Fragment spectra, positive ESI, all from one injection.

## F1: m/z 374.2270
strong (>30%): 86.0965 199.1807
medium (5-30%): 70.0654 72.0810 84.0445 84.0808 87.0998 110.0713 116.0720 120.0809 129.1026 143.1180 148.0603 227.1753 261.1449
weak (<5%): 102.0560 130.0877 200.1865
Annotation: [M+H]+ of C17H31N3O6; a weak lead is Ile-Ile-Glu, CCC(C)C(N)C(=O)NC(C(=O)NC(CCC(=O)O)C(=O)O)C(C)CC or something close to it. Confidence 0.51. tR 103 s.
Peaks:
  70.0654 = C4H8N+
  72.0810 = C4H10N+
  84.0445 = C4H6NO+
  84.0808 = C5H10N+
  86.0965 = C5H12N+
  102.0560 = C4H8NO2+
  110.0713 = C5H8N3+
  120.0809 = C8H10N+
  129.1026 = C6H13N2O+
  143.1180 = C7H15N2O+
  148.0603 = C5H10NO4+
  199.1807 = C11H23N2O+
  227.1753 = C12H23N2O2+
  261.1449 = C11H21N2O5+
Candidates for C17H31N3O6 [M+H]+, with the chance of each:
  Ile-Ile-Glu, CCC(C)C(N)C(=O)NC(C(=O)NC(CCC(=O)O)C(=O)O)C(C)CC, p=0.16
  Leu-Leu-Glu, CC(C)CC(N)C(=O)NC(CC(C)C)C(=O)NC(CCC(=O)O)C(=O)O, p=0.10
  Ile-Leu-Glu, CCC(C)C(N)C(=O)NC(CC(C)C)C(=O)NC(CCC(=O)O)C(=O)O, p=0.07
  Leu-Ile-Glu, CCC(C)C(NC(=O)C(N)CC(C)C)C(=O)NC(CCC(=O)O)C(=O)O, p=0.05
  none of these, p=0.62

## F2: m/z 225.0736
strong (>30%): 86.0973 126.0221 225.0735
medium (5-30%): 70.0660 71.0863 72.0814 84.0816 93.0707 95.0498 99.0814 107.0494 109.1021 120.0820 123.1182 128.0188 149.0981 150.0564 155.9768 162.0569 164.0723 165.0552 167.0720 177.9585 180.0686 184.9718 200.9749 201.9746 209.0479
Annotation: Fragments with one fitting formula: 99.0814 C6H11O+, 95.0498 C6H7O+, 93.0707 C7H9+, 72.0814 C4H10N+, 71.0863 C5H11+, 70.0660 C4H8N+. No formula scored well. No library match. tR 103 s.

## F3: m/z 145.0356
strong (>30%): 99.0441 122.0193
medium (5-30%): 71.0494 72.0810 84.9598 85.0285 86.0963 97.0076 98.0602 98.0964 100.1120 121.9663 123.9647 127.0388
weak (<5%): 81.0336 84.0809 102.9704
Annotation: Fragments with one fitting formula: 85.0285 C4H5O2+. No formula scored well. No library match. tR 104 s.

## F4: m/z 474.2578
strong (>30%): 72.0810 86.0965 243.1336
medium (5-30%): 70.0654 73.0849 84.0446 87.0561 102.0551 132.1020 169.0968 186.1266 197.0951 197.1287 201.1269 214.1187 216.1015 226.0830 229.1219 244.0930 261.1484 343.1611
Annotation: Likely formula C20H35N5O8 ([M+H]+, ion C20H36N5O8+). A better scan would help confirm this. Confidence 0.89. tR 104 s.
Peaks:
  70.0654 = C4H8N+
  72.0810 = C4H10N+
  84.0446 = C4H6NO+
  86.0965 = C5H12N+
  87.0561 = C3H7N2O+
  102.0551 = C4H8NO2+
  132.1020 = C6H14NO2+
  169.0968 = C8H13N2O2+
  186.1266 = C13H16N+
  197.0951 = C14H13O+
  197.1287 = C10H17N2O2+
  201.1269 = C14H17O+
  214.1187 = C9H16N3O3+
  216.1015 = C13H14NO2+
  226.0830 = C9H12N3O4+
  229.1219 = C15H17O2+
  243.1336 = C11H19N2O4+
  244.0930 = C9H14N3O5+
  261.1484 = C16H21O3+
  343.1611 = C14H23N4O6+

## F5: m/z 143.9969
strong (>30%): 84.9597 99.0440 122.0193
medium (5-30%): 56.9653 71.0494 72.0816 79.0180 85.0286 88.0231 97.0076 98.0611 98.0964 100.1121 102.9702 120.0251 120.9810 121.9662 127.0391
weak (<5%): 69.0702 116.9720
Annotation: Likely inorganic or metal-containing ion. A better scan would help confirm this. Confidence 0.78. tR 105 s.

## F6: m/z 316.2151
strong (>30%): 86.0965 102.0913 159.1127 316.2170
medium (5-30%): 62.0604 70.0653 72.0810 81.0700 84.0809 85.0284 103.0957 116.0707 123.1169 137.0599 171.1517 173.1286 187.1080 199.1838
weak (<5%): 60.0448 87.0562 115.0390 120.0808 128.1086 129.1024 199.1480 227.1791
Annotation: Fragments with one fitting formula: 123.1169 C9H15+, 116.0707 C5H10NO2+, 86.0965 C5H12N+, 85.0284 C4H5O2+, 84.0809 C5H10N+, 81.0700 C6H9+, 72.0810 C4H10N+, 70.0653 C4H8N+, 62.0604 C2H8NO+. No formula scored well. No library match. tR 106 s.

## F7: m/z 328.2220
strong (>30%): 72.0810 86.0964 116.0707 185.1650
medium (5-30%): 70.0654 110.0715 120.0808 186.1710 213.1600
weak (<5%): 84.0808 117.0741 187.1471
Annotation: [M+H]+ of C16H29N3O4; a weak lead is Leu-Val-Pro, CC(C)CC(N)C(=O)NC(C(=O)N1CCCC1C(=O)O)C(C)C or something close to it. Confidence 0.52. tR 107 s.
Peaks:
  70.0654 = C4H8N+
  72.0810 = C4H10N+
  84.0808 = C5H10N+
  86.0964 = C5H12N+
  110.0715 = C5H8N3+
  116.0707 = C5H10NO2+
  120.0808 = C8H10N+
  185.1650 = C10H21N2O+
  187.1471 = C14H19+
  213.1600 = C11H21N2O2+
Candidates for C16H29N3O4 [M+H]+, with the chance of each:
  Ile-Val-Pro, CCC(C)C(N)C(=O)NC(C(=O)N1CCCC1C(=O)O)C(C)C, p=0.10
  Val-Ile-Pro, CCC(C)C(NC(=O)C(N)C(C)C)C(=O)N1CCCC1C(=O)O, p=0.08
  Leu-Val-Pro, CC(C)CC(N)C(=O)NC(C(=O)N1CCCC1C(=O)O)C(C)C, p=0.06
  Val-Leu-Pro, CC(C)CC(NC(=O)C(N)C(C)C)C(=O)N1CCCC1C(=O)O, p=0.04
  none of these, p=0.72

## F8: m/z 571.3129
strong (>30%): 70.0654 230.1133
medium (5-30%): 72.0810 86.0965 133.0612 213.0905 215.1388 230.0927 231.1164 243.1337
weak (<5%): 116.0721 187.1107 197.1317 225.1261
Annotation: Fragments with one fitting formula: 86.0965 C5H12N+, 72.0810 C4H10N+, 70.0654 C4H8N+. No formula scored well. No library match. tR 109 s.

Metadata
Species: Mus musculus
Mass spectrometer: Q-Exactive
Study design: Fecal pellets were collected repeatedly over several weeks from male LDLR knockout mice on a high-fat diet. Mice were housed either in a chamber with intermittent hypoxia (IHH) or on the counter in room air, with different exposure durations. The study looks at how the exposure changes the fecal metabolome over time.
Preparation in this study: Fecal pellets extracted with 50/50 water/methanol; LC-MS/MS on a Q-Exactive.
Dose: 4 weeks
Genotype: LDLR knockout
Latitude and longitude as deposited: 32.84 N, 117.26 W
Setting: On counter
Medium: high-fat diet
Extract: 50/50 water/methanol
Time: collection 6
Cage: 12
Material: feces
Treatment: room air control
Data set: Mouse Fecal Metabolites
Tags: Mouse, Fecal, Feces
